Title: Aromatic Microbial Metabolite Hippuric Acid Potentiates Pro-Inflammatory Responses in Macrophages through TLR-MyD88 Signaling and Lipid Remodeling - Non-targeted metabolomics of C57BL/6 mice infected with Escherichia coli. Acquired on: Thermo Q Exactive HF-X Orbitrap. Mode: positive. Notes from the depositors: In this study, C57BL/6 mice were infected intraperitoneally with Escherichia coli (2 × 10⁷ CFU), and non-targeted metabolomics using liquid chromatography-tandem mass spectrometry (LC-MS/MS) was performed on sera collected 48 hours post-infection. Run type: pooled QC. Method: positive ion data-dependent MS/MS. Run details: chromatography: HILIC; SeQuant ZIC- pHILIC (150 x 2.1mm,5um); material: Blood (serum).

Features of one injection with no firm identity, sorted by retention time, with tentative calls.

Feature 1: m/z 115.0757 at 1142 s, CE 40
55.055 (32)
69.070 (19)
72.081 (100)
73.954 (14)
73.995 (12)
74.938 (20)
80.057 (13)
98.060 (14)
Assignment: Likely formula C6H10O2 ([M+H]+, ion C6H11O2+). The spectrum may be mixed.

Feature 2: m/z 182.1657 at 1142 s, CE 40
52.950 (6)
70.065 (8) C4H8N+
72.081 (10) C4H10N+
97.076 (12) C5H9N2+ loss of C5H11N
98.097 (12) C6H12N+ loss of C4H8N2
111.092 (15) C6H11N2+ loss of C4H9N
139.123 (100) C8H15N2+ loss of C2H5N
156.985 (6)
158.922 (11)
Assignment: Likely formula C10H19N3 ([M+H]+, ion C10H20N3+).

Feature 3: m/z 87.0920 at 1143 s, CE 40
53.039 (4)
58.065 (5) C3H8N+ loss of CH3N
70.065 (100) C4H8N+ loss of NH3
87.092 (26) C4H11N2+ (precursor)
Assignment: Likely formula C4H10N2 ([M+H]+, ion C4H11N2+).
Possible structures for C4H10N2 [M+H]+ (probability): 2-methylprop-1-ene-1,1-diamine, CC(C)=C(N)N (6%); 1-imino-2-methylpropan-2-amine, CC(C)(N)C=N (4%); but-3-ene-1,1-diamine, C=CCC(N)N (4%); 2-(methylideneamino)propan-2-amine, C=NC(C)(C)N (4%); pyrrolidin-3-amine, NC1CCNC1 (3%); something else (79%)

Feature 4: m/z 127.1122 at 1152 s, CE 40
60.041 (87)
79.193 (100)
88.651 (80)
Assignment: Composition C8H15O+; not identified further. A better scan would help confirm this. The spectrum may be mixed.

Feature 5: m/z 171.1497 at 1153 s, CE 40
67.055 (7) C5H7+
108.081 (8) C7H10N+ loss of C2H9NO
109.102 (11) C8H13+ loss of CH6N2O
125.108 (100) C7H13N2+ loss of C2H6O
154.087 (7)
171.148 (3) C9H19N2O+ (precursor)
Assignment: Likely formula C9H18N2O ([M+H]+, ion C9H19N2O+). The spectrum may be mixed.

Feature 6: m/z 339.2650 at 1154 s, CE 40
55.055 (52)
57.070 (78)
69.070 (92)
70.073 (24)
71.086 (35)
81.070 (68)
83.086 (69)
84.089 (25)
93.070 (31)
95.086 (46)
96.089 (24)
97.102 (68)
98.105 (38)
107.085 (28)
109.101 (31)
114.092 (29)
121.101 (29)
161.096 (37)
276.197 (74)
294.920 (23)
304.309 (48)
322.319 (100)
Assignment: Fragments with one fitting formula: 121.101 C9H13+, 114.092 C6H12NO+, 109.101 C8H13+, 97.102 C7H13+, 95.086 C7H11+, 93.070 C7H9+, 83.086 C6H11+, 81.070 C6H9+, 71.086 C5H11+, 69.070 C5H9+, 57.070 C4H9+, 55.055 C4H7+. No confident formula. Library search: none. The spectrum may be mixed.

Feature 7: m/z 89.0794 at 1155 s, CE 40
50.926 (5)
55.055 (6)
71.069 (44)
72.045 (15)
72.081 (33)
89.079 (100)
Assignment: Ion formula probably C4H10NO+. The selected precursor is its M+1 isotope peak. The spectrum may be mixed.

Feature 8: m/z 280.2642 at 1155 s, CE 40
55.055 (26) C4H7+
57.070 (24) C4H9+
67.055 (34) C5H7+
69.070 (43) C5H9+
81.070 (53) C6H9+
83.086 (35) C6H11+
91.054 (13) C7H7+
93.070 (15) C7H9+
95.086 (64) C7H11+
97.101 (21) C7H13+
107.086 (13) C8H11+
109.101 (33) C8H13+
121.101 (12) C9H13+
123.117 (17) C9H15+
147.117 (12) C11H15+
149.024 (73)
150.027 (75)
165.164 (12) C12H21+
234.962 (15)
245.227 (40) C18H29+ loss of H2O + NH3
263.238 (73) C18H31O+ loss of NH3
280.264 (100) C18H34NO+ (precursor)
Assignment: Composition C18H34NO+; not identified further.

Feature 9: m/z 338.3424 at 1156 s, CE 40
55.055 (13) C4H7+
57.070 (18) C4H9+
69.070 (26) C5H9+
71.086 (11) C5H11+
81.070 (12) C6H9+
83.086 (23) C6H11+
93.070 (8) C7H9+
95.086 (14) C7H11+
97.065 (7) C6H9O+
97.101 (21) C7H13+
100.076 (6) C5H10NO+
107.086 (7) C8H11+
109.102 (9) C8H13+
111.081 (6) C7H11O+
111.117 (8) C8H15+
114.092 (7) C6H12NO+
121.102 (8) C9H13+
135.117 (8) C10H15+
149.133 (6) C11H17+
303.305 (13) C22H39+ loss of H2O + NH3
321.316 (21) C22H41O+ loss of NH3
338.342 (100) C22H44NO+ (precursor)
Assignment: Likely formula C22H43NO ([M+H]+, ion C22H44NO+).

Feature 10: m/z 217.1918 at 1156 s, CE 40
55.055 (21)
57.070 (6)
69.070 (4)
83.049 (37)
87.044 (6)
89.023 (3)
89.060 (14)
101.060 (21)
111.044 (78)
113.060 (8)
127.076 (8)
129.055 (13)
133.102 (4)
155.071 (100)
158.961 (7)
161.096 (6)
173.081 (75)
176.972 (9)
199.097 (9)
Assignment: Composition C11H25N2O2+; not identified further. Another ion of the same compound would help confirm this. The spectrum may be mixed.

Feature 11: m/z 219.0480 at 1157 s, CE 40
53.039 (20) C4H5+
57.070 (6)
77.039 (37) C6H5+ phenyl
89.060 (6)
93.069 (6)
95.049 (73) C6H7O+
105.045 (47)
105.070 (6) C8H9+
107.086 (7)
121.102 (13)
135.080 (4)
135.117 (5)
141.001 (90) C6H5O2S+ loss of C6H6
145.101 (5)
147.117 (5)
161.096 (10)
161.132 (7)
163.111 (5)
176.972 (5)
201.164 (5)
203.143 (21)
219.049 (100) C12H11O2S+ (precursor)
Assignment: [M+H]+ of C12H10O2S, probably Diphenylsulfone, O=S(=O)(c1ccccc1)c1ccccc1. Class: Benzene and substituted derivatives. The spectrum may be mixed.
Possible structures for C12H10O2S [M+H]+ (probability): Diphenylsulfone, O=S(=O)(c1ccccc1)c1ccccc1 (90%); something else (10%)

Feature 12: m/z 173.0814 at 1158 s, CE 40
55.055 (29) C4H7+
57.070 (14) C4H9+
59.049 (7) C3H7O+
67.054 (34) C5H7+
68.058 (22)
81.070 (6) C6H9+ loss of C2H4O4
83.049 (31) C5H7O+ loss of C3H6O3
83.086 (7) C6H11+ loss of C2H2O4
96.089 (5)
101.060 (30) C5H9O2+ loss of C3H4O2
109.102 (29)
110.105 (57)
111.044 (62) C6H7O2+ loss of C2H6O2
111.081 (6) C7H11O+ loss of CH2O3
117.102 (5)
127.076 (7) C7H11O2+ loss of CH2O2
129.055 (8) C6H9O3+ loss of C2H4O
130.159 (20)
131.086 (13)
155.071 (41) C8H11O3+ loss of H2O
156.111 (8)
173.082 (100) C8H13O4+ (precursor)
Assignment: Tentatively 6-(2-hydroxyethoxy)-6-oxohexanoic acid, O=C(O)CCCCC(=O)OCCO (C8H14O5, [M+H-H2O]+). The spectrum may be mixed.
Possible structures for C8H14O5 [M+H-H2O]+ (probability): 6-(2-hydroxyethoxy)-6-oxohexanoic acid, O=C(O)CCCCC(=O)OCCO (65%); something else (35%)

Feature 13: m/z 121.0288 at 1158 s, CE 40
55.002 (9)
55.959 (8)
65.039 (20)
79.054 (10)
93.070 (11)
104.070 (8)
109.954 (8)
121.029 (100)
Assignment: Ion formula probably C7H5O2+.

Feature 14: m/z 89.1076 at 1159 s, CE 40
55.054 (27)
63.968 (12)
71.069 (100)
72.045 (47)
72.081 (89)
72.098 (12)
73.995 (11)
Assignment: Ion formula probably C4H13N2+. The spectrum may be mixed.

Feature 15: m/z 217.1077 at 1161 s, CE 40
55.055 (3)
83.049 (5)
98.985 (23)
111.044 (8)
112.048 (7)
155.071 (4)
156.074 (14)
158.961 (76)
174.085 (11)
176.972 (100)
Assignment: Ion formula probably C10H17O5+. Another ion of the same compound would help confirm this. Much of the strong signal is not assigned to this ion.

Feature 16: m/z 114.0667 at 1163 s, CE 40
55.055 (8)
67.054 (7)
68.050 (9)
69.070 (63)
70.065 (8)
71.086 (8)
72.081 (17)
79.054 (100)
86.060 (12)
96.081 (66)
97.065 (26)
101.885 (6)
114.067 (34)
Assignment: Ion formula probably C4H8N3O+. The call may need more than this one scan. The spectrum may be mixed.

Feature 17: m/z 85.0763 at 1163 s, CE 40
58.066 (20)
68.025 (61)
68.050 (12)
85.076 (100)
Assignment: Composition C4H9N2+; not identified further. Possibly formed in the source.

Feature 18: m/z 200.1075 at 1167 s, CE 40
57.070 (5) C4H9+
67.055 (5) C5H7+
69.070 (11) C5H9+
70.073 (5)
74.061 (4)
79.055 (5) C6H7+
81.070 (13) C6H9+
85.101 (4)
94.065 (21) C6H8N+
95.086 (12) C7H11+
106.066 (22) C7H8N+ loss of C6H6O
107.050 (100) C7H7O+ loss of C6H7N
112.121 (7)
145.067 (3)
147.118 (8)
158.961 (33)
200.107 (43) C13H14NO+ (precursor)
Assignment: Likely formula C13H13NO ([M+H]+, ion C13H14NO+). The spectrum may be mixed.
Possible structures for C13H13NO [M+H]+ (probability): 2-[(2-aminophenyl)methyl]phenol, Nc1ccccc1Cc1ccccc1O (10%); something else (90%)

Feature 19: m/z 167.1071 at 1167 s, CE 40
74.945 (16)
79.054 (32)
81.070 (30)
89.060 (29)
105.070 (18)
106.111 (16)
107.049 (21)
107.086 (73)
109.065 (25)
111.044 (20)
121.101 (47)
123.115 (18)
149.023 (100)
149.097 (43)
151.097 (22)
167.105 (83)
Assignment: Losses from the precursor: H2O to 149.097, CH2O2 to 121.101, C2H4O2 to 107.086, C6H6 to 89.060. Fragments with one fitting formula: 149.097 C10H13O+, 111.044 C6H7O2+, 109.065 C7H9O+, 107.086 C8H11+, 89.060 C4H9O2+, 81.070 C6H9+, 79.054 C6H7+. Possible markers: 89.060 (polyethylene glycol unit). No confident formula. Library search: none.

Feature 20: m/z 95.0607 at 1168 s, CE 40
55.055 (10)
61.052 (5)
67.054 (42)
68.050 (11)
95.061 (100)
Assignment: Likely formula C5H6N2 ([M+H]+, ion C5H7N2+). The spectrum may be mixed.

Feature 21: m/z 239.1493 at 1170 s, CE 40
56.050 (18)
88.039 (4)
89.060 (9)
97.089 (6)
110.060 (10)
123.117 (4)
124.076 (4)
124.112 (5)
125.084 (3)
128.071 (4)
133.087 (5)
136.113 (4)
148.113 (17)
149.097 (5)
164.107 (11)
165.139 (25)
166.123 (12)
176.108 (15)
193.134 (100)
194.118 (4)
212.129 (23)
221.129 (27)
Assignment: Fragments with one fitting formula: 166.123 C10H16NO+, 165.139 C10H17N2+, 164.107 C10H14NO+, 124.112 C8H14N+, 110.060 C6H8NO+, 89.060 C4H9O2+, 56.050 C3H6N+. No confident formula. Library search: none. The spectrum may be mixed.

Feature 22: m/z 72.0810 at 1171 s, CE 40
53.369 (1)
55.055 (34) C4H7+ loss of NH3
57.058 (12)
63.856 (1)
65.056 (1)
72.081 (100) C4H10N+ (precursor)
Assignment: Composition C4H10N+; not identified further.
